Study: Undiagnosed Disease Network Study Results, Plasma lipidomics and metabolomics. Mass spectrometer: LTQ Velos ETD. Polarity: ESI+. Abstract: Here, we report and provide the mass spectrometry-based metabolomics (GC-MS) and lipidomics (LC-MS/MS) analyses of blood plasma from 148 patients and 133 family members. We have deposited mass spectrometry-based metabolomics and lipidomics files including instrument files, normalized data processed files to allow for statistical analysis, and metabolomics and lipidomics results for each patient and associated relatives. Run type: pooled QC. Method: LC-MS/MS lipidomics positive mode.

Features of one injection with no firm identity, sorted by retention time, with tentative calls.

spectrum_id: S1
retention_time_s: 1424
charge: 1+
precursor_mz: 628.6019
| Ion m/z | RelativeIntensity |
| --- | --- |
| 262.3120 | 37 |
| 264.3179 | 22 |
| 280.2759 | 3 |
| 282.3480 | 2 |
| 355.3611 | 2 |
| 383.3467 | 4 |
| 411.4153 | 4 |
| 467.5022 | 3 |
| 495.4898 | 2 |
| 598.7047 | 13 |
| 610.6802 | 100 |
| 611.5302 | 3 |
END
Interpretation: The ion is C42H78NO2+. A better scan would help confirm this. Some main peaks are unassigned, so the spectrum may be mixed.

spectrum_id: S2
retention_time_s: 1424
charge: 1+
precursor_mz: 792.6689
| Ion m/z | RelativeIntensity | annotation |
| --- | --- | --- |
| 184.0733 | 20 | C9H12O4+• |
| 185.0771 | 6 |  |
| 186.0778 | 3 |  |
| 250.2529 | 11 | C17H32N+ |
| 252.2688 | 4 | C17H34N+ |
| 262.2528 | 100 | C18H32N+ |
| 264.2683 | 40 | C18H34N+ |
| 280.2633 | 10 | C18H34NO+ |
| 282.2789 | 4 | C18H36NO+ |
| 368.3884 | 2 |  |
| 612.6079 | 2 |  |
| 614.6229 | 6 | C42H80NO+ |
| 630.6188 | 3 |  |
| 667.6198 | 4 |  |
END
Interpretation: Tentatively the lipid HexCer 42:2;O2 (C48H91NO8, [M+H-H2O]+).

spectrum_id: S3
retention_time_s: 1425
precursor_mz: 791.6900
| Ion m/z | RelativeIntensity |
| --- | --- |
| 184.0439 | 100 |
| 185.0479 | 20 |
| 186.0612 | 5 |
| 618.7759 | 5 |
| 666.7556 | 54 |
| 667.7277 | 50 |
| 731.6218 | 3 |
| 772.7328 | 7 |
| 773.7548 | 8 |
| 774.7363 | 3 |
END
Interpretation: Tentative composition C45H94N2O6P+. The selected precursor is its M+2 isotope peak.

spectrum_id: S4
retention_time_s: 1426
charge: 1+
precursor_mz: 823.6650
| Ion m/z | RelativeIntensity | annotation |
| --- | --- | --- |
| 146.9820 | 14 | C2H5NaO4P+ |
| 600.6088 | 2 |  |
| 618.6190 | 3 |  |
| 640.6009 | 100 |  |
| 641.6043 | 32 |  |
| 764.5942 | 44 | C43H84NNaO6P+ |
| 765.5964 | 15 |  |
| 823.6677 | 4 | C46H93N2NaO6P+ (precursor) |
END
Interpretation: C46H93N2NaO6P+; most likely C46H93N2O6P as [M+Na]+. No structure assigned. Class: Sphingolipids.

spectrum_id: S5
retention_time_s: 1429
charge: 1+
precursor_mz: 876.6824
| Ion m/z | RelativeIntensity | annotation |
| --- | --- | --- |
| 184.0605 | 100 | C8H10NO4+ |
| 311.2939 | 5 | C20H39O2+ |
| 526.3925 | 24 |  |
| 590.6151 | 6 |  |
| 601.3526 | 2 |  |
| 795.6929 | 2 |  |
| 816.7174 | 8 |  |
| 817.7437 | 4 |  |
| 825.8250 | 3 |  |
| 826.7681 | 2 |  |
| 845.0776 | 2 |  |
END
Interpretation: Likely the lipid PC O-44:6 (C52H94NO7P, [M+H]+). A better scan would help confirm this.

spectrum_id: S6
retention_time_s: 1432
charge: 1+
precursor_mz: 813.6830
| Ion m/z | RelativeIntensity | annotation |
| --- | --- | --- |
| 184.0277 | 100 | C8H9O3P+• |
| 618.6675 | 5 |  |
| 650.7111 | 2 |  |
| 651.6747 | 7 | C42H87N2O2+ |
| 689.6981 | 4 |  |
| 753.6481 | 10 |  |
| 754.6295 | 3 |  |
| 783.4503 | 22 |  |
| 784.3730 | 19 |  |
| 795.0792 | 2 |  |
| 795.7599 | 22 |  |
| 796.6612 | 2 |  |
END
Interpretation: C47H94N2O6P+; most likely C47H93N2O6P as [M+H]+. No structure assigned. A better scan would help confirm this.

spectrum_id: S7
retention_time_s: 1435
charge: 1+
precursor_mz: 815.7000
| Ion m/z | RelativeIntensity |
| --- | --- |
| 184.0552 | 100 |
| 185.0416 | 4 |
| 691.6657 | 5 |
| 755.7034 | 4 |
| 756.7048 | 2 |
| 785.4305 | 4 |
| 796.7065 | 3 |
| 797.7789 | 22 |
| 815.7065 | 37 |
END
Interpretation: Tentative composition C47H96N2O6P+. A better scan would help confirm this. Some main peaks are unassigned, so the spectrum may be mixed.

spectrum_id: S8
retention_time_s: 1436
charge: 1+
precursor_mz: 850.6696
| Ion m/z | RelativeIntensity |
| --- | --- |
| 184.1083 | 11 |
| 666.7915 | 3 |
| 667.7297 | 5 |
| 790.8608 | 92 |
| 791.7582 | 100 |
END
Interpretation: Tentative composition C50H93NO7P+. A better scan would help confirm this. Some main peaks are unassigned, so the spectrum may be mixed.

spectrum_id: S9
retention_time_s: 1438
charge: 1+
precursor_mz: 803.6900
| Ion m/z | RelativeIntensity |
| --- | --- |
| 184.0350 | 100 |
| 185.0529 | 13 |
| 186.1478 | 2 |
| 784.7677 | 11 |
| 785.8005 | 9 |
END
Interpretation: Tentative composition C46H94N2O6P+. The selected precursor is its M+2 isotope peak.

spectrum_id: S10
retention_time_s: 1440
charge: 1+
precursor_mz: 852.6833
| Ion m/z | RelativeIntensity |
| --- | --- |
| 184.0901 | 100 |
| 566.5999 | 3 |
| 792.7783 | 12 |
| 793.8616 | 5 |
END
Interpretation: Tentative composition C50H95NO7P+. A better scan would help confirm this.

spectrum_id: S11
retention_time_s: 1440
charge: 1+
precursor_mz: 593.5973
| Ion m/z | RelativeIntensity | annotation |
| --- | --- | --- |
| 309.3265 | 23 | C20H41N2+ |
| 310.3105 | 100 | C20H40NO+ |
| 327.3369 | 33 | C20H43N2O+ |
END
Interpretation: Likely CCCCCCCCCCCCCCCCCC(=O)NCCNC(=O)CCCCCCCCCCCCCCCCC or a close isomer (C38H76N2O2, [M+H]+). Class: Fatty Acyls.
Ranked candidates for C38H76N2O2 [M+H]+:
CCCCCCCCCCCCCCCCCC(=O)NCCNC(=O)CCCCCCCCCCCCCCCCC (0.75)
none of these (0.25)

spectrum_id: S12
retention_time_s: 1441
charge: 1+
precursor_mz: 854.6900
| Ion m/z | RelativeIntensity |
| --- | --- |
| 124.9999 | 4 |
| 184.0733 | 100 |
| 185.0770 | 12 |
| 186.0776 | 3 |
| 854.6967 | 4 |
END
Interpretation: Tentatively the lipid PC O-42:4 (C50H94NO7P, [M+H]+). The selected precursor is its M+2 isotope peak.

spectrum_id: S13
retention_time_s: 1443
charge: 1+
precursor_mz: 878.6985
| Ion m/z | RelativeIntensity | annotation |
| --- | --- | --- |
| 184.1241 | 100 |  |
| 592.5826 | 5 | C42H74N+ |
| 695.8003 | 3 |  |
| 818.1816 | 4 |  |
| 818.8065 | 22 |  |
| 819.7584 | 10 |  |
| 820.8759 | 2 |  |
END
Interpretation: C52H97NO7P+; most likely C52H98NO8P as [M+H-H2O]+. No structure assigned.

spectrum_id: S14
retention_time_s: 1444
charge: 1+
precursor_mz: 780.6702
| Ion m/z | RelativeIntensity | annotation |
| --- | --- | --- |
| 250.2815 | 4 |  |
| 264.2942 | 49 |  |
| 354.4102 | 2 |  |
| 588.6614 | 4 |  |
| 600.6544 | 100 |  |
| 602.6616 | 15 |  |
| 618.6917 | 27 | C43H88N+ |
| 655.6984 | 5 |  |
| 737.5695 | 4 |  |
END
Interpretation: Tentatively the lipid HexCer 41:1;O2 (C47H91NO8, [M+H-H2O]+).

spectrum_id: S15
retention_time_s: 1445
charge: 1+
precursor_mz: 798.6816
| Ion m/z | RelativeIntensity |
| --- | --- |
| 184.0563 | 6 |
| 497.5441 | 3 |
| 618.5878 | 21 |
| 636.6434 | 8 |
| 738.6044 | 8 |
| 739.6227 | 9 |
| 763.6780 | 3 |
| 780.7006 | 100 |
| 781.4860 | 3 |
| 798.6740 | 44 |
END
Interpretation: The ion is C47H92NO8+. A better scan would help confirm this.

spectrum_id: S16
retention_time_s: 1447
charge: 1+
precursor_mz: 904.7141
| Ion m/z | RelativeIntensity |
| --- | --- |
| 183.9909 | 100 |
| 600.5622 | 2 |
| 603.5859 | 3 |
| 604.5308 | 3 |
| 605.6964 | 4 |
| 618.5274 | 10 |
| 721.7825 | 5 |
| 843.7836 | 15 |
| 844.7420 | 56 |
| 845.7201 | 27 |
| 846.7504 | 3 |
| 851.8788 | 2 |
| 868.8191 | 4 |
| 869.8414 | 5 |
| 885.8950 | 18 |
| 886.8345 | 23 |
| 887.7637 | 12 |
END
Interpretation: Tentative composition C54H99NO7P+. A better scan would help confirm this.

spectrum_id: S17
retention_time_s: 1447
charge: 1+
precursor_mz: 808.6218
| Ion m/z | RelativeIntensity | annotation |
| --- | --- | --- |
| 361.3171 | 16 |  |
| 448.3774 | 100 | C28H50NO3+ |
| 449.0165 | 3 |  |
| 667.6867 | 2 |  |
| 749.5966 | 5 |  |
| 790.7080 | 13 |  |
END
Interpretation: The ion is C47H87NO7P+. A better scan would help confirm this.

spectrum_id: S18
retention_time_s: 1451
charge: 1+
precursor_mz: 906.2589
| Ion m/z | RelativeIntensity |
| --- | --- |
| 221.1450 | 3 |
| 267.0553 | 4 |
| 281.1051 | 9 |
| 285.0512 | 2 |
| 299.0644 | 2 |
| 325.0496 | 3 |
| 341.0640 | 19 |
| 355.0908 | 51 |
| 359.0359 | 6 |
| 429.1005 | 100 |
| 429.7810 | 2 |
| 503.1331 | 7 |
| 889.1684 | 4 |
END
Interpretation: Likely siloxane background ion. A better scan would help confirm this.

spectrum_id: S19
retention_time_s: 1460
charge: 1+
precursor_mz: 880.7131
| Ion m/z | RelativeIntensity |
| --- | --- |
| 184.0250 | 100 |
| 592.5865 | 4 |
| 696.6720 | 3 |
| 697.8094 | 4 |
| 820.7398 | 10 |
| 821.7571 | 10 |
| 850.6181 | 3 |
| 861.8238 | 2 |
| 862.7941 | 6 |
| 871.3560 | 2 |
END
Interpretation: Tentative composition C52H99NO7P+. A better scan would help confirm this.

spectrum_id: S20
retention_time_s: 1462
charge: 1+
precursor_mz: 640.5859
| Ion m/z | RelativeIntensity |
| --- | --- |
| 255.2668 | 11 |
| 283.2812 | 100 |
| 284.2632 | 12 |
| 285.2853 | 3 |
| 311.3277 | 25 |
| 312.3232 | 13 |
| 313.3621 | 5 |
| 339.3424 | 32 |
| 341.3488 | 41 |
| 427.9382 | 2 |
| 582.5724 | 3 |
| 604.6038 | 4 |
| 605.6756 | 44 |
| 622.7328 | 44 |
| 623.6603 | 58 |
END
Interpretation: Tentative composition C39H78NO5+. Some main peaks are unassigned, so the spectrum may be mixed.

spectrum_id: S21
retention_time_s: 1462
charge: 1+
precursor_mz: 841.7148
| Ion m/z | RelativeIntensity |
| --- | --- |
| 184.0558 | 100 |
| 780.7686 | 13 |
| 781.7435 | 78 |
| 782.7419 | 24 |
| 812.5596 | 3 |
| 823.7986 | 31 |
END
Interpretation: Tentative composition C49H98N2O6P+. A better scan would help confirm this. Some main peaks are unassigned, so the spectrum may be mixed.

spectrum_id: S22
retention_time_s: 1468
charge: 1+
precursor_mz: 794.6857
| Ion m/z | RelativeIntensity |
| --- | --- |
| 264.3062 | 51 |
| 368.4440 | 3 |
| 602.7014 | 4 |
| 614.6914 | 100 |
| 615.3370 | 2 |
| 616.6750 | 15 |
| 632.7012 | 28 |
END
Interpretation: The ion is C48H92NO7+. A better scan would help confirm this.

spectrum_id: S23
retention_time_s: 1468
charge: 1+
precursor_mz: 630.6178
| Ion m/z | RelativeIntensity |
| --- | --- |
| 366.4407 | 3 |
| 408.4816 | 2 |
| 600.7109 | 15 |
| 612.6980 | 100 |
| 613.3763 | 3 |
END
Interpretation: Tentative composition C42H80NO2+. A better scan would help confirm this. Some main peaks are unassigned, so the spectrum may be mixed.

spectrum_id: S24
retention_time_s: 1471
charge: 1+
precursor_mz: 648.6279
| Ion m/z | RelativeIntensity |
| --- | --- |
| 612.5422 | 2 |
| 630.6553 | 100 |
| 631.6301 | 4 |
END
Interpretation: The ion is C42H82NO3+. A better scan would help confirm this. Some main peaks are unassigned, so the spectrum may be mixed.

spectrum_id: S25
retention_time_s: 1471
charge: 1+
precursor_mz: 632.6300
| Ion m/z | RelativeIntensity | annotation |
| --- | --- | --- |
| 252.2687 | 13 | C17H34N+ |
| 253.2721 | 4 |  |
| 264.2685 | 100 | C18H34N+ |
| 265.2718 | 34 |  |
| 266.2845 | 7 | C18H36N+ |
| 282.2790 | 22 | C18H36NO+ |
| 283.2825 | 7 |  |
| 613.6104 | 3 |  |
| 614.6227 | 11 | C42H80NO+ |
| 632.6354 | 4 | C42H82NO2+ (precursor) |
END
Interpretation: Likely the lipid Cer 42:1;O2 (C42H83NO3, [M+H-H2O]+).
